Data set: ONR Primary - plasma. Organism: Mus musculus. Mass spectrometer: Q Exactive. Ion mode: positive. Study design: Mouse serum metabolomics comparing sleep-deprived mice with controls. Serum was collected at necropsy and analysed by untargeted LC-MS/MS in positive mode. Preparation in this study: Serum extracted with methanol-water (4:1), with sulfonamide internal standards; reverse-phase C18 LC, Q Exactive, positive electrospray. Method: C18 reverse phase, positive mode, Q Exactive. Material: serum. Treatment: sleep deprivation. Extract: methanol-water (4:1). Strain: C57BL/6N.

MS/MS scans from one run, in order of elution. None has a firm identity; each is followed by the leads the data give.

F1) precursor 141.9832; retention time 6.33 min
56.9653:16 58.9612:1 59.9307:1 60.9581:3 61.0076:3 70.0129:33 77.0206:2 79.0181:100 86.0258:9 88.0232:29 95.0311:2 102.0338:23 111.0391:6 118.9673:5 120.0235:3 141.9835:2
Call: Low-mass fragments fit 79.0181 C5H3O+.

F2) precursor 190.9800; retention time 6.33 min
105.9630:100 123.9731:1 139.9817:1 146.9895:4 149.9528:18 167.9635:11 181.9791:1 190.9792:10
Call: Likely inorganic or metal-containing ion. Estimated probability 0.80.

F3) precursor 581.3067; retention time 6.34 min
57.0704:6[C4H9+] 67.0546:7[C5H7+] 69.0703:9[C5H9+] 81.0699:19[C6H9+] 83.0856:7[C6H11+] 89.0599:10[C4H9O2+] 95.0855:19[C7H11+] 97.1012:6[C7H13+] 98.9842:39[H4O4P+] 104.1070:44 109.1009:6[C8H13+] 121.1011:6[C9H13+] 133.0861:7[C6H13O3+] 155.0104:100[C3H8O5P+] 265.2520:7[C18H33O+] 327.1865:6 339.2903:56[C21H39O3+] 340.2920:6
Call: A weak lead: LPI 18:1, C27H51O12P, [M+H-H2O]+. Estimated probability 0.52.

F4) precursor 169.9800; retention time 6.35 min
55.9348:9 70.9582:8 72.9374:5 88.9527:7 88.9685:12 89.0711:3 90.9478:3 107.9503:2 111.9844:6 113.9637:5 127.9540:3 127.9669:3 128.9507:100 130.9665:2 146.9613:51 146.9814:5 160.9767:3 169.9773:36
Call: Likely inorganic or metal-containing ion. Estimated probability 0.80.

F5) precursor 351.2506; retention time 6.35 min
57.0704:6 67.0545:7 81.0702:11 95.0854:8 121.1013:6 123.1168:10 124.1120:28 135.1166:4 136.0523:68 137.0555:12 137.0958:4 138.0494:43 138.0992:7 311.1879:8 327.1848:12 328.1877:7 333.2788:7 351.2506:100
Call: Likely formula C19H36O4 ([M+Na]+, ion C19H36NaO4+).

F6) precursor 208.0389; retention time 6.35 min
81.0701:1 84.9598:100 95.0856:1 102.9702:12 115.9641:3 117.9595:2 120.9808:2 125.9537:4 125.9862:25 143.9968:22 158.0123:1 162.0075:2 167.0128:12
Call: Likely calcium adduct ion: CaC7H10N3O2+. Estimated probability 0.80.

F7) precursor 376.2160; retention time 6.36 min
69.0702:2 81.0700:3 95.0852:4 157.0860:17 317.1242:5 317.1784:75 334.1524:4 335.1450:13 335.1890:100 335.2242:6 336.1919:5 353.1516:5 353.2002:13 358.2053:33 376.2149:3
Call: Losses from the precursor: H2O to 358.2053. Low-mass fragments fit 157.0860 C8H13O3+. Formula candidates: C18H34NO5S+ 0.32.

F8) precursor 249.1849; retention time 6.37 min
56.9652:3 57.0703:21[C4H9+] 79.0543:6[C6H7+] 81.0699:3[C6H9+] 84.9598:19 95.0855:4[C7H11+] 109.1009:3[C8H13+] 119.0854:4[C9H11+] 121.1011:3[C9H13+] 125.9861:8 137.0598:12[C8H9O2+] 143.9967:8 167.0126:6 185.0480:12 193.1224:63[C12H17O2+] 203.0589:8 231.2114:3 249.1847:100[C16H25O2+ precursor]
Call: [M+H]+ of C16H24O2; a weak lead is 3',5'-Bis(tert-butyl)-4'-hydroxyacetophenone, CC(=O)c1cc(C(C)(C)C)c(O)c(C(C)(C)C)c1 or something close to it. Estimated probability 0.59.
Chance of each structure for C16H24O2 [M+H]+: 3',5'-Bis(tert-butyl)-4'-hydroxyacetophenone, CC(=O)c1cc(C(C)(C)C)c(O)c(C(C)(C)C)c1: 47% | none of these: 53%

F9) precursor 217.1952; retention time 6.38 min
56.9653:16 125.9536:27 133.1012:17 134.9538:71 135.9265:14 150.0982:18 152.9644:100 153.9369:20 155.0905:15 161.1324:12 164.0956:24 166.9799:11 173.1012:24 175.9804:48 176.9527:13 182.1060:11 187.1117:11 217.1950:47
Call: Tentative composition C16H25+. The call may need more than this one scan. Much of the strong signal is not assigned to this ion.

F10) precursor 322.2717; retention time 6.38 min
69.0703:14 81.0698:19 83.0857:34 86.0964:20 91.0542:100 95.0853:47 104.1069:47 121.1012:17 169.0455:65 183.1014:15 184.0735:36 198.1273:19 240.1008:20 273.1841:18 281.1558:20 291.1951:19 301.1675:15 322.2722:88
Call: Low-mass fragments fit 121.1012 C9H13+, 104.1069 C5H14NO+, 95.0853 C7H11+, 91.0542 C7H7+, 86.0964 C5H12N+, 83.0857 C6H11+, 81.0698 C6H9+, 69.0703 C5H9+. Possible markers: 104.1069 (choline), 91.0542 (benzyl or tropylium).

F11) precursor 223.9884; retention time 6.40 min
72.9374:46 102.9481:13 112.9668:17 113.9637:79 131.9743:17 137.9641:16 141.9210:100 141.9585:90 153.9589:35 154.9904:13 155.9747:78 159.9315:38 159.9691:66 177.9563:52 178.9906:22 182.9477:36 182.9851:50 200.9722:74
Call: Likely inorganic or metal-containing ion. Estimated probability 0.80.

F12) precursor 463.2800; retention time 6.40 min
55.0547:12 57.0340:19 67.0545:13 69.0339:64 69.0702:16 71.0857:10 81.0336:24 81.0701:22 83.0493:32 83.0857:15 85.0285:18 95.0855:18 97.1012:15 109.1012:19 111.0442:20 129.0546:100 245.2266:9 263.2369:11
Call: Low-mass fragments fit 129.0546 C6H9O3+, 111.0442 C6H7O2+, 109.1012 C8H13+, 97.1012 C7H13+, 95.0855 C7H11+, 85.0285 C4H5O2+, 83.0857 C6H11+, 83.0493 C5H7O+, 81.0701 C6H9+, 81.0336 C5H5O+, 71.0857 C5H11+, 69.0702 C5H9+, 69.0339 C4H5O+, 67.0545 C5H7+, 57.0340 C3H5O+, 55.0547 C4H7+.

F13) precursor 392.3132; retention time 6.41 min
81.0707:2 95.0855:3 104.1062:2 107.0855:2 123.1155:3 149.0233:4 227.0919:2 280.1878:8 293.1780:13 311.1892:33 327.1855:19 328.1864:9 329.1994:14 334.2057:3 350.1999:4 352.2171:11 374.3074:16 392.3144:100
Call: Ion formula C22H43NNaO3+; adduct and structure open. This ion alone may not settle the call.

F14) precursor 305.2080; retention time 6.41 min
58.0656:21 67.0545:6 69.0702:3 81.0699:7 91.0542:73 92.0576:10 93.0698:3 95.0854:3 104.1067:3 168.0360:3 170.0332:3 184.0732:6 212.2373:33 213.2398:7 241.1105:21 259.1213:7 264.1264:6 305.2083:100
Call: Ion formula C17H30NaO3+; adduct and structure open. This ion alone may not settle the call.

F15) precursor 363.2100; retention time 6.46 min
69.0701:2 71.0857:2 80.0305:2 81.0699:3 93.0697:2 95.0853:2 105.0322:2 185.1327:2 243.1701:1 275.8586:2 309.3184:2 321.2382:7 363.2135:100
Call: Low-mass fragments fit 95.0853 C7H11+, 93.0697 C7H9+, 81.0699 C6H9+, 71.0857 C5H11+, 69.0701 C5H9+.

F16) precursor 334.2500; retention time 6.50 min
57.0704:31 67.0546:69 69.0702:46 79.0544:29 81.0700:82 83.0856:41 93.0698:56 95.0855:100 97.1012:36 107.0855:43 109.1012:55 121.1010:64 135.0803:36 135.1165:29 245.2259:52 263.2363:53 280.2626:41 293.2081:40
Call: Low-mass fragments fit 135.1165 C10H15+, 135.0803 C9H11O+, 121.1010 C9H13+, 109.1012 C8H13+, 107.0855 C8H11+, 97.1012 C7H13+, 95.0855 C7H11+, 93.0698 C7H9+, 83.0856 C6H11+, 81.0700 C6H9+, 79.0544 C6H7+, 69.0702 C5H9+, 67.0546 C5H7+, 57.0704 C4H9+. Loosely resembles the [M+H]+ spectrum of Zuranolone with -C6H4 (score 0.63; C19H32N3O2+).

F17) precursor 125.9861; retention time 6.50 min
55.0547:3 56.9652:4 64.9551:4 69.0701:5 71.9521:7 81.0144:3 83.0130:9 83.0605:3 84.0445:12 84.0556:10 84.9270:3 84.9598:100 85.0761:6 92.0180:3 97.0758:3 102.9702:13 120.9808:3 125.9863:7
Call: Likely inorganic or metal-containing ion. Estimated probability 0.80.

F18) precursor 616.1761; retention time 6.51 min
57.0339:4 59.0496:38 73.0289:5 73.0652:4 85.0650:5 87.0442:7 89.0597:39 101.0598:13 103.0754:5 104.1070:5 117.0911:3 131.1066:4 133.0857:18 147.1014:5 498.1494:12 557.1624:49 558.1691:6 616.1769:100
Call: Low-mass fragments fit 147.1014 C7H15O3+, 131.1066 C7H15O2+, 117.0911 C6H13O2+, 104.1070 C5H14NO+, 103.0754 C5H11O2+, 101.0598 C5H9O2+, 89.0597 C4H9O2+, 87.0442 C4H7O2+, 85.0650 C5H9O+, 73.0652 C4H9O+, 73.0289 C3H5O2+, 59.0496 C3H7O+, 57.0339 C3H5O+. Possible markers: 89.0597 (polyethylene glycol unit).

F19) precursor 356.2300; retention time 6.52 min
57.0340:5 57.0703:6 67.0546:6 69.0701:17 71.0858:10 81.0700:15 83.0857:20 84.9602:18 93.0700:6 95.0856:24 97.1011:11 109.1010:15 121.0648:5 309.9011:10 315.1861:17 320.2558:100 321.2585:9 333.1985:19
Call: Low-mass fragments fit 109.1010 C8H13+, 97.1011 C7H13+, 95.0856 C7H11+, 93.0700 C7H9+, 83.0857 C6H11+, 81.0700 C6H9+, 71.0858 C5H11+, 69.0701 C5H9+, 67.0546 C5H7+, 57.0703 C4H9+.

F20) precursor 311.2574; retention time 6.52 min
57.0703:42[C4H9+] 67.0545:53[C5H7+] 69.0701:28[C5H9+] 71.0858:100[C5H11+] 81.0701:76[C6H9+] 83.0858:37[C6H11+] 85.1012:60[C6H13+] 95.0855:91[C7H11+] 97.1011:31[C7H13+] 99.0804:94[C6H11O+] 107.0854:28[C8H11+] 109.1012:36[C8H13+] 113.0960:51[C7H13O+] 121.1010:27[C9H13+] 133.1016:39[C10H13+] 147.1168:55[C11H15+] 261.2197:32 279.2312:97[C18H31O2+]
Call: A weak lead: FA 18:2;O methyl ester, C19H34O3, [M+H]+. Estimated probability 0.64.

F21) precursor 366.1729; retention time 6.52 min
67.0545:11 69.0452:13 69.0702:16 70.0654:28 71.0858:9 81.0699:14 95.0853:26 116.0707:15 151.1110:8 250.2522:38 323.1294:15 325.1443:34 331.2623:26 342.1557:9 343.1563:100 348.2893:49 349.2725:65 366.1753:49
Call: Low-mass fragments fit 116.0707 C5H10NO2+, 95.0853 C7H11+, 81.0699 C6H9+, 71.0858 C5H11+, 70.0654 C4H8N+, 69.0702 C5H9+, 69.0452 C3H5N2+, 67.0545 C5H7+. Possible markers: 70.0654 (proline immonium).

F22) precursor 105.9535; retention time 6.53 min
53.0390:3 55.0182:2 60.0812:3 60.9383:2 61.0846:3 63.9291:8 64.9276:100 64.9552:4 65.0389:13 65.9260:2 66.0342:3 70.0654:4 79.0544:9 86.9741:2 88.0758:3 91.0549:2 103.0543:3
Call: Unknown.

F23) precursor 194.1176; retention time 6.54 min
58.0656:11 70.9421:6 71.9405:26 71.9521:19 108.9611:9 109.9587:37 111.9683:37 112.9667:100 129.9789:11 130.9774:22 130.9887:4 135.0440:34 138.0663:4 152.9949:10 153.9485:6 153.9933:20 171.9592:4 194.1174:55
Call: Tentative composition C11H16NO2+. This scan alone may not settle the call. Much of the strong signal is not assigned to this ion.

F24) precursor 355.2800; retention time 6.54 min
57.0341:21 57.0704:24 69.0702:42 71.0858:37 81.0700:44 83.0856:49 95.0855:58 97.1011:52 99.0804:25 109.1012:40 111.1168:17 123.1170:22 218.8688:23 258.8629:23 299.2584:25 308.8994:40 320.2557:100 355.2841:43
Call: Low-mass fragments fit 123.1170 C9H15+, 111.1168 C8H15+, 109.1012 C8H13+, 99.0804 C6H11O+, 97.1011 C7H13+, 95.0855 C7H11+, 83.0856 C6H11+, 81.0700 C6H9+, 71.0858 C5H11+, 69.0702 C5H9+, 57.0704 C4H9+, 57.0341 C3H5O+.

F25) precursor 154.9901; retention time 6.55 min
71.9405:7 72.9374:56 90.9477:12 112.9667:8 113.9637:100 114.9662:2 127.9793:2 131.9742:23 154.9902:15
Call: Likely inorganic or metal-containing ion. Estimated probability 0.80.
